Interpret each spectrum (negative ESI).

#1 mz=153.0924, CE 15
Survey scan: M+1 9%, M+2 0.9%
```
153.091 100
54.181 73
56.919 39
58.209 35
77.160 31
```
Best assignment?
Composition C9H13O2-; not identified further. Possibly formed in the source. Much of the strong signal is not assigned to this ion. Observed at 216 s.

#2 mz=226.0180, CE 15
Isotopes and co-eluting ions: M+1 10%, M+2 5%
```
131.038 100
146.062 61 "C9H8NO-"
132.041 13
226.018 9 "C9H8NO4S- (precursor)"
147.065 7
149.062 4
145.049 1
145.053 1
185.940 1
149.057 1
133.043 1
```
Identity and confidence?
C9H8NO4S-; most likely C9H9NO4S as [M-H]-. No structure assigned. Observed at 215 s.
Chance of each structure for C9H9NO4S [M-H]-: Cn1ccc2cc(OS(=O)(=O)O)ccc21 (in silico) 0.08 | Cn1cc(OS(=O)(=O)O)c2ccccc21 (in silico) 0.04 | not listed 0.88

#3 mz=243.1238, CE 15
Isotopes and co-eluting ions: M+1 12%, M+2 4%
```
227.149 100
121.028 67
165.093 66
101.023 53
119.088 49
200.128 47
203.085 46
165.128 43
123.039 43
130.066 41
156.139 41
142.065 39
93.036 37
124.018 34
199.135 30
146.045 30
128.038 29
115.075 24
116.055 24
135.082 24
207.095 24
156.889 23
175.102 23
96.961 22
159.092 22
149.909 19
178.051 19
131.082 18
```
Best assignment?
Composition C12H19O5-; not identified further. A better scan would help confirm this. Much of the strong signal is not assigned to this ion. Observed at 204 s.

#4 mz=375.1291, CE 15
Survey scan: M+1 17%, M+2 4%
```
199.098 100 "C10H15O4-"
203.131 30 "C10H19O4-"
185.119 30 "C10H17O3-"
137.098 29 "C9H13O-"
113.023 17
113.027 14
200.101 13
199.135 10 "C11H19O3-"
85.030 9 "C4H5O2-"
117.019 9 "C4H5O4-"
181.087 8 "C10H13O3-"
95.012 7
200.096 7
71.014 6 "C3H3O2-"
85.027 5
75.008 5 "C2H3O3-"
135.082 4 "C9H11O-"
141.092 4 "C8H13O2-"
155.106 4
190.910 4
201.110 4
113.096 4
138.101 4
162.056 4
219.057 4
361.658 3
131.037 3
141.068 3
217.082 3
295.154 3
139.108 3
161.896 3
165.126 3
249.067 3
155.111 3
108.019 3
```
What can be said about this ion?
Tentative composition C16H23O10-. Observed at 187 s.

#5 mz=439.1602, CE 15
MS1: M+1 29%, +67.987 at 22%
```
153.092 100 "C9H13O2-"
219.141 100 "C14H19O2-"
263.130 49 "C15H19O4-"
137.060 45 "C8H9O2-"
149.060 42 "C9H9O2-"
203.104 36
113.026 34 "C5H5O3-"
97.996 28
191.070 28 "C11H11O3-"
219.136 27
194.083 23
155.100 22
129.019 19 "C5H5O4-"
135.046 19 "C8H7O2-"
439.162 19 "C21H27O10- (precursor)"
204.109 19
95.016 18
362.193 18
111.040 18
238.082 18
201.130 17 "C14H17O-"
145.928 17
122.035 16
362.716 16
133.015 16 "C4H5O5-"
150.058 16
154.090 16
256.894 15
261.112 15 "C15H17O4-"
360.181 15
266.047 14
259.092 14
148.054 13
343.965 13
95.051 12 "C6H7O-"
204.117 12
```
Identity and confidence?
Tentative composition C21H27O10-. A better scan would help confirm this. Observed at 200 s.

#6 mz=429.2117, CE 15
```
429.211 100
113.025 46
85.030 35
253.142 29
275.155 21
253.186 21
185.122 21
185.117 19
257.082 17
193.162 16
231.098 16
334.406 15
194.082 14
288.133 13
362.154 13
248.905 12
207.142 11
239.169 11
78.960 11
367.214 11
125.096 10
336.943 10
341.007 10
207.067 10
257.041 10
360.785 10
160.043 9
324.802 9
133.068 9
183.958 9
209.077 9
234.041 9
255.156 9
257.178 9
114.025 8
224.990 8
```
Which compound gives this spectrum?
By mass alone: 113.025 C5H5O3-, 85.030 C4H5O2-. The spectrum may be mixed. Observed at 199 s.

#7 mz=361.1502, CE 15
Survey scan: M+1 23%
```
185.119 100 "C10H17O3-"
361.148 56 "C16H25O9- (precursor)"
187.133 24 "C10H19O3-"
139.114 12 "C9H15O-"
186.122 11
227.129 11 "C12H19O4-"
115.002 9 "C4H3O4-"
85.029 9 "C4H5O2-"
327.150 8
183.102 8 "C10H15O3-"
137.027 8
132.004 7
95.014 7 "C5H3O2-"
127.113 7 "C8H15O-"
197.153 7
113.024 7 "C5H5O3-"
127.077 7 "C7H11O2-"
272.086 6
317.020 6
71.016 6
260.103 6
243.033 6
101.027 5
188.141 5
167.110 5
299.149 5 "C15H23O6-"
130.023 5
187.138 5
112.014 5
355.788 5
146.013 5
165.057 5 "C9H9O3-"
298.687 4
257.971 4
153.090 4
199.134 4
```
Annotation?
Tentative composition C16H25O9-. Observed at 207 s.

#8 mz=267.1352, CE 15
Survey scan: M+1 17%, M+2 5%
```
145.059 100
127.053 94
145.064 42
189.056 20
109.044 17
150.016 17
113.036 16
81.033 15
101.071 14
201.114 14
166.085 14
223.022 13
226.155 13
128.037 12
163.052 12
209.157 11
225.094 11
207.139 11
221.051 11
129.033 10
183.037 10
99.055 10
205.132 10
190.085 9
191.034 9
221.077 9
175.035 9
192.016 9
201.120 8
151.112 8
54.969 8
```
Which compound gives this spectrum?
C13H19N2O4-; most likely C13H20N2O4 as [M-H]-. No structure assigned. Much of the strong signal is not assigned to this ion. Observed at 195 s.

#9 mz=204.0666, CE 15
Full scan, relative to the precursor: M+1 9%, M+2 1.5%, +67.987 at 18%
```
162.070 100
186.057 35 "C11H8NO2-"
123.044 29 "C7H7O2-"
```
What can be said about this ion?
C11H10NO3-; most likely C11H11NO3 as [M-H]-. No structure assigned. Observed at 207 s.
Chance of each structure for C11H11NO3 [M-H]-: Indolelactic acid, O=C(O)C(O)Cc1c[nH]c2ccccc12 0.26 | not listed 0.74

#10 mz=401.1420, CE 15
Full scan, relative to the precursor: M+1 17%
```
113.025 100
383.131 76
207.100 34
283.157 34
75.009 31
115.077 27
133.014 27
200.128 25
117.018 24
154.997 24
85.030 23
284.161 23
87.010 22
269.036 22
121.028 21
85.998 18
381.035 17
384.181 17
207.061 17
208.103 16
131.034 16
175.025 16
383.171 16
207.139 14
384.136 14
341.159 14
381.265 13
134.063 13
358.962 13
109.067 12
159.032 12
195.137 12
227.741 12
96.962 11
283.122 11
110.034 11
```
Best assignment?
Tentative composition C18H25O10-. A better scan would help confirm this. Observed at 188 s.

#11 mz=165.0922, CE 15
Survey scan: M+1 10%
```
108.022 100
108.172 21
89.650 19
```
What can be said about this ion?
C10H13O2-; most likely C10H14O2 as [M-H]-. No structure assigned. A better scan would help confirm this. Observed at 213 s.
Chance of each structure for C10H14O2 [M-H]-: 4-Butylresorcinol, CCCCc1ccc(O)cc1O 0.20 | 4-(2-methylpropyl)benzene-1,2-diol, CC(C)Cc1ccc(O)c(O)c1 0.07 | 2-butylbenzene-1,4-diol, CCCCc1cc(O)ccc1O 0.04 | not listed 0.69

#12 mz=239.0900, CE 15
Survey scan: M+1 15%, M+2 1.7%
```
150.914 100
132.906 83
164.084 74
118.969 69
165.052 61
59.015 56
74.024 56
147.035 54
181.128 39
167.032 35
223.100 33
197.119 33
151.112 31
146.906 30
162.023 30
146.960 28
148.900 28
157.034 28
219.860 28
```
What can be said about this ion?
Composition C10H16NaO5-; not identified further. Another ion of the same compound would help confirm this. Much of the strong signal is not assigned to this ion. Observed at 196 s.

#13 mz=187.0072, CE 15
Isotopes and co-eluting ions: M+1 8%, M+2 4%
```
107.050 100 "C7H7O- (piece *Oc1ccc(C)cc1)"
187.007 10 "C7H7O4S- (precursor)"
108.054 7
106.043 3
105.033 2
130.057 1
109.031 1
```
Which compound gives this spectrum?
[M-H]- of C7H8O4S, probably p-Cresol sulfate, Cc1ccc(OS(=O)(=O)O)cc1. Class: Organic sulfuric acids and derivatives. Observed at 187 s.
Chance of each structure for C7H8O4S [M-H]-: p-Cresol sulfate, Cc1ccc(OS(=O)(=O)O)cc1 0.71 | o-cresol sulfate, Cc1ccccc1OS(=O)(=O)O 0.05 | not listed 0.24

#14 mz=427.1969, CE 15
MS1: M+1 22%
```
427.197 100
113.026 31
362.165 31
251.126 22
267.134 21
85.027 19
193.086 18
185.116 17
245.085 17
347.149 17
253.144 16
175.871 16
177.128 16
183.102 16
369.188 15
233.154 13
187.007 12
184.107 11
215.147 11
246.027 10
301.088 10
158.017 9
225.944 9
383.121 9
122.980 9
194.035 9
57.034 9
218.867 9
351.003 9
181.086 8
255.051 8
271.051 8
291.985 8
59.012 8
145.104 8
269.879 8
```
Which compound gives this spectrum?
Tentative composition C21H31O9-. A better scan would help confirm this. Observed at 192 s.

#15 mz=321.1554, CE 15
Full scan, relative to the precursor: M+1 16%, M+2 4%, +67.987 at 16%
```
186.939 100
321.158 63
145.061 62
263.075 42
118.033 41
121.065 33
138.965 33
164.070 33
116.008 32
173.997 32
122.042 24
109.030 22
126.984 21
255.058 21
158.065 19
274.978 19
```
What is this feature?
Tentative composition C14H25O8-. A better scan would help confirm this. Much of the strong signal is not assigned to this ion. Observed at 204 s.

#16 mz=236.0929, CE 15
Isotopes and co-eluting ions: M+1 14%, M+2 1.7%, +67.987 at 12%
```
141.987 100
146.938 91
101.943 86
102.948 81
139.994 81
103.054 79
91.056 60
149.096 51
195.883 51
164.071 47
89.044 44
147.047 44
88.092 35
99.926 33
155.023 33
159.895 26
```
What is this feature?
Composition C12H14NO4-; not identified further. A better scan would help confirm this. Much of the strong signal is not assigned to this ion. Observed at 203 s.

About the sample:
Instrument: Waters SYNAPT G2-S
